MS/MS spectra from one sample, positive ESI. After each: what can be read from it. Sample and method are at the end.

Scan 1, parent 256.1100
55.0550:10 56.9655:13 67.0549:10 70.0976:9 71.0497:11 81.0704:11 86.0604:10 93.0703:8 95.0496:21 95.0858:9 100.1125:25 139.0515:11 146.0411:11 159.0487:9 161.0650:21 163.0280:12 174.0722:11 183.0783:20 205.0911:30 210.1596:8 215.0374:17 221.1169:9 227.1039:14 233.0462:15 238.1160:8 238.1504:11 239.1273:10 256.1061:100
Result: Fragments with one fitting formula: 100.1125 C6H14N+, 95.0858 C7H11+, 93.0703 C7H9+, 86.0604 C4H8NO+, 81.0704 C6H9+, 71.0497 C4H7O+, 67.0549 C5H7+, 55.0550 C4H7+. No formula scored well. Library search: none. tR 3.0 min.

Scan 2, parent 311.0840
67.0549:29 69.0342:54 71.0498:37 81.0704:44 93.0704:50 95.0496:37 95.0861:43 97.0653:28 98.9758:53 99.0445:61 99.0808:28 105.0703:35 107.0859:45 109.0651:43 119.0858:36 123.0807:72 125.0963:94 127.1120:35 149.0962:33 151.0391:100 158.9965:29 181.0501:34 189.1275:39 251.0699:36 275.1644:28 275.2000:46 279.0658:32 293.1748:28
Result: Formula candidates: C18H16O3P+ 0.51. Top candidate: [M+H]+ of C18H15O3P. Under C18H16O3P+: fragments: 119.0858 C9H11+, 107.0859 C8H11+, 105.0703 C8H9+, 93.0704 C7H9+, 81.0704 C6H9+, 67.0549 C5H7+. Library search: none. tR 3.0 min.

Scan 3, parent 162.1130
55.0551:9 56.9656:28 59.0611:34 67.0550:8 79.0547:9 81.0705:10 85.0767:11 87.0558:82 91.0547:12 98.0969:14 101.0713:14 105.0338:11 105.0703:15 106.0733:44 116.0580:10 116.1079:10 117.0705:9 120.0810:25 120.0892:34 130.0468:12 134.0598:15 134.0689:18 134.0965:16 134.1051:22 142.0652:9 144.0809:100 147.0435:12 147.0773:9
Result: Mass differences fit CH2O2 to 116.1079, CH2O2 + H2O to 98.0969. Fragments with one fitting formula: 116.1079 C6H14NO+, 101.0713 C4H9N2O+, 98.0969 C6H12N+, 87.0558 C3H7N2O+, 85.0767 C4H9N2+, 55.0551 C4H7+. No formula scored well. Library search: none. tR 3.0 min.

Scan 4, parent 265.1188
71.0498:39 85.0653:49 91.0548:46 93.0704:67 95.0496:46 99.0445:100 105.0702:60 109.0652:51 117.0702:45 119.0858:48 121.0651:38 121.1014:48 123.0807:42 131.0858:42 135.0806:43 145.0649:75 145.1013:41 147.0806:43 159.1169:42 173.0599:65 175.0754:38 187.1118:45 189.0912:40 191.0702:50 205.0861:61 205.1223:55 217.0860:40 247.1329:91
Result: Ion formula probably C13H17N2O4+. Estimated probability 0.60. tR 3.0 min.
Fragment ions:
  71.0498 C4H7O+
  85.0653 C5H9O+
  91.0548 C7H7+
  93.0704 C7H9+
  95.0496 C6H7O+
  99.0445 C5H7O2+
  105.0702 C8H9+
  109.0652 C7H9O+
  117.0702 C9H9+
  119.0858 C9H11+
  121.0651 C8H9O+
  131.0858 C10H11+
  135.0806 C9H11O+
  145.0649 C10H9O+
  145.1013 C11H13+
  147.0806 C10H11O+
  159.1169 C12H15+
  173.0599 C11H9O2+
  175.0754 C11H11O2+
  189.0912 C12H13O2+
  191.0702 C11H11O3+
  205.0861 C12H13O3+

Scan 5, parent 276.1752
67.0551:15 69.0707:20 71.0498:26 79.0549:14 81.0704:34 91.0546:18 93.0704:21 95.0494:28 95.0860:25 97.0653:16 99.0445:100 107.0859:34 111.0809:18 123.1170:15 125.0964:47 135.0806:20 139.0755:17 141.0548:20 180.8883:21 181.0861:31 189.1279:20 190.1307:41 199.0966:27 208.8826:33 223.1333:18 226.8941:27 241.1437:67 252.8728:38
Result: Fragments with one fitting formula: 123.1170 C9H15+, 95.0860 C7H11+, 93.0704 C7H9+, 91.0546 C7H7+, 81.0704 C6H9+, 79.0549 C6H7+, 71.0498 C4H7O+, 69.0707 C5H9+, 67.0551 C5H7+. Possible markers: 91.0546 (benzyl or tropylium). No formula scored well. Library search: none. tR 3.0 min.

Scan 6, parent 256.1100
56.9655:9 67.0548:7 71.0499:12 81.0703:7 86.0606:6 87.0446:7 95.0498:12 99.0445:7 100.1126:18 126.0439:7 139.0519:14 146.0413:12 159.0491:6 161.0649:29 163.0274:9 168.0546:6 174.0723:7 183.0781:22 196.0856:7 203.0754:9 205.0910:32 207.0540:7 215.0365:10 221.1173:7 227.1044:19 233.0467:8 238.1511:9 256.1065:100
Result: Fragments with one fitting formula: 100.1126 C6H14N+, 95.0498 C6H7O+, 87.0446 C4H7O2+, 86.0606 C4H8NO+, 81.0703 C6H9+, 71.0499 C4H7O+, 67.0548 C5H7+. No formula scored well. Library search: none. tR 3.0 min.

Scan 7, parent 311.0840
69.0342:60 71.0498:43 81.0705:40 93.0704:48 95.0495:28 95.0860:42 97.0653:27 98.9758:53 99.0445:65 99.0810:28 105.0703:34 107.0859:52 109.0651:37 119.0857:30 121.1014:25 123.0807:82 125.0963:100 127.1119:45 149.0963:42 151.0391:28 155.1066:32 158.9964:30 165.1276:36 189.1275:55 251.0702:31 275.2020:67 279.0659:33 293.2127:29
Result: Fragments with one fitting formula: 119.0857 C9H11+, 107.0859 C8H11+, 105.0703 C8H9+, 95.0860 C7H11+, 93.0704 C7H9+, 81.0705 C6H9+, 71.0498 C4H7O+, 69.0342 C4H5O+. No formula scored well. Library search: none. tR 3.0 min.

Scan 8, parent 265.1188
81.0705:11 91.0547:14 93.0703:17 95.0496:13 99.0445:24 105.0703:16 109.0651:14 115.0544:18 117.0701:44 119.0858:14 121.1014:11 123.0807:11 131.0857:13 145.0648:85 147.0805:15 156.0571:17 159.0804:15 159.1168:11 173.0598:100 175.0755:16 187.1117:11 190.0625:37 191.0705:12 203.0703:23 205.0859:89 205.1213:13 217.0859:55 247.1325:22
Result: Ion formula probably C13H17N2O4+. Estimated probability 0.60. tR 3.0 min.
Fragment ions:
  81.0705 C6H9+
  91.0547 C7H7+
  93.0703 C7H9+
  95.0496 C6H7O+
  99.0445 C5H7O2+
  105.0703 C8H9+
  109.0651 C7H9O+
  115.0544 C9H7+
  117.0701 C9H9+
  119.0858 C9H11+
  131.0857 C10H11+
  145.0648 C10H9O+
  147.0805 C10H11O+
  156.0571 C11H8O+•
  159.0804 C11H11O+
  159.1168 C12H15+
  173.0598 C11H9O2+
  175.0755 C11H11O2+
  190.0625 C11H10O3+•
  191.0705 C11H11O3+
  203.0703 C12H11O3+
  205.0859 C12H13O3+

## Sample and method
Source given for the study: chemicals
Instrument: Q Exactive Plus
Study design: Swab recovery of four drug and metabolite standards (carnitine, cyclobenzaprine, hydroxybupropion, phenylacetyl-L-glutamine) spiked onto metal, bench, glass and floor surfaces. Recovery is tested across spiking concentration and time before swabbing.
Sample metadata: time: 10080 min; material: phenylacetyl L-glutamine; setting: Floor surface; dose: 50 uM
Dataset: Swabbing Project Massive Documents data
